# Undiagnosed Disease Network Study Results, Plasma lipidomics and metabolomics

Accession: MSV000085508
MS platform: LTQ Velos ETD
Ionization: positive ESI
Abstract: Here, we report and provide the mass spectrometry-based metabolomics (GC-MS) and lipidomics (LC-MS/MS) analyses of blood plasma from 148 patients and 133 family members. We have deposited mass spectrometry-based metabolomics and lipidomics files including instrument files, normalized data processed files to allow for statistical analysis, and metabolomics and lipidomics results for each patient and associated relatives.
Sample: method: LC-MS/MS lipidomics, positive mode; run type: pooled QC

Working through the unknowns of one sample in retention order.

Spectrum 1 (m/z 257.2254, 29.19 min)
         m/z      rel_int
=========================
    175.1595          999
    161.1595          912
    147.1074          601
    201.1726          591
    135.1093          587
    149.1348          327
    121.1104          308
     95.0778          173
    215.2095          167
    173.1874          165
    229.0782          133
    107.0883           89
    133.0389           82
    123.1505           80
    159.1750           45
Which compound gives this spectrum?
Composition C19H29+; not identified further. A better scan would help confirm this. Much of the strong signal is not assigned to this ion.

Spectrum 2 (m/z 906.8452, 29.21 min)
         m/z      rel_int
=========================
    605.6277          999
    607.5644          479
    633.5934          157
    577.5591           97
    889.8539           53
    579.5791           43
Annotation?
Tentative composition C57H112NO6+.

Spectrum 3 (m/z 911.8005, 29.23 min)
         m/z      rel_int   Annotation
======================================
    911.8034          999  precursor
    627.5322          182 C39H72NaO4+
    605.5501          176
    607.5662           93  C39H75O4+
    629.5476           83
    628.5362           67
    606.5540           60
    608.5695           32
    630.5510           28
    655.5632           25 C41H76NaO4+
    633.5815           24
    599.5005           20 C37H68NaO4+
    577.5190           17  C37H69O4+
     95.0853           14     C7H11+
    265.2528           13   C18H33O+
    109.1010           11     C8H13+
    267.2686           10   C18H35O+
     97.1009            9     C7H13+
    656.5672            9
    634.5848            8
Which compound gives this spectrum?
Likely formula C57H108O6 ([M+Na]+, ion C57H108NaO6+).

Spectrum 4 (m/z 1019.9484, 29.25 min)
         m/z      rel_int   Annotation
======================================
   1019.9477          999  precursor
    369.3510          419    C27H45+
    737.7021          146
    109.1010          142     C8H13+
    135.1166          134    C10H15+
    147.1165          113    C11H15+
    689.6223          101  C48H81O2+
    123.1163          100     C9H15+
    161.1317           93    C12H17+
     95.0855           92     C7H11+
    287.2747           90
     93.0695           81      C7H9+
    175.1468           76
    247.2438           73
    189.1646           66    C14H21+
    111.1158           65     C8H15+
    149.1329           61    C11H17+
    121.1009           58     C9H13+
    367.3339           58    C27H43+
    165.1640           51    C12H21+
    107.0859           49     C8H11+
    233.2259           48    C17H29+
Identity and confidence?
Likely formula C72H122O2 ([M+H]+, ion C72H123O2+). A better scan would help confirm this.
Chance of each structure for C72H122O2 [M+H]+: CC(C)CCCC(C)C1CCC2C3CC=C4CC(CCCCCCCCC=CCCCCCCCC(=O)OC5CCC6(C)C(=CCC7C6CCC6(C)C(C(C)CCCC(C)C)CCC76)C5)CCC4(C)C3CCC12C (0.25) | not listed (0.75)

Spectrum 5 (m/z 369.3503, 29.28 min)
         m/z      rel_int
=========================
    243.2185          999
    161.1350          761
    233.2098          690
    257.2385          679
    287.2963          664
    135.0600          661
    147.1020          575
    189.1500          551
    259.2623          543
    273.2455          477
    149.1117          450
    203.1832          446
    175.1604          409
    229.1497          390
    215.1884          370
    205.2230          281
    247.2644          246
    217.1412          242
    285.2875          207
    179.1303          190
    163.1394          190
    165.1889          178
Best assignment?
Composition C27H45+; not identified further. A better scan would help confirm this. Much of the strong signal is not assigned to this ion.

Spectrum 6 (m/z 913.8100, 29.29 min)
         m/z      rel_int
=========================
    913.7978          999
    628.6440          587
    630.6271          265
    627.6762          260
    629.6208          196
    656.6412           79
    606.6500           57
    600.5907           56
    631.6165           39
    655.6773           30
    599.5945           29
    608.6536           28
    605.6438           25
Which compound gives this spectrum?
Tentative composition C57H108NaO6+. The selected precursor is its M+2 isotope peak.

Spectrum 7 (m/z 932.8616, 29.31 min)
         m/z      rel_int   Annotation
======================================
    633.5696          999 C40H75NO4+•
    603.5124          571
    635.5634          348
    631.5673          346  C41H75O4+
    659.5618          325
    575.4910          264 C36H65NO4+•
    605.5150          238  C38H69O5+
    915.7676          161
    577.4614           80
    661.5872           44
Annotation?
Composition C59H114NO6+; not identified further. A better scan would help confirm this.

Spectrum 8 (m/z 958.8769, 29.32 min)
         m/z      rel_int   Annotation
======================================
    601.5980          999
    659.6955          801
    661.6736          779
    941.9531          528
    685.6857           97  C47H89O2+
    603.5704           78  C40H75O3+
    657.6768           69
    923.9042           69
    575.5760           60  C39H75O2+
Identity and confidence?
Tentative composition C61H116NO6+.
